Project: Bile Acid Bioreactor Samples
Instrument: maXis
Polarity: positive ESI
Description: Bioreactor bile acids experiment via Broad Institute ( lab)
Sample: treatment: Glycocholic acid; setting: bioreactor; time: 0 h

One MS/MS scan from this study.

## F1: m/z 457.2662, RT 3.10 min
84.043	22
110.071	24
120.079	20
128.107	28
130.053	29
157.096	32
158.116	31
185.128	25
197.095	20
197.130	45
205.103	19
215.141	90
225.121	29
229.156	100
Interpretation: C21H37N4O7+; most likely C21H36N4O7 as [M+H]+. No structure assigned. A better scan would help confirm this.
Assigned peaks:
- m/z 229.156 C11H21N2O3+
- m/z 205.103 C16H13+
- m/z 197.095 C14H13O+
- m/z 185.128 C9H17N2O2+
- m/z 158.116 C8H16NO2+
- m/z 157.096 C7H13N2O2+
- m/z 128.107 C7H14NO+
- m/z 120.079 C8H10N+
- m/z 110.071 C5H8N3+
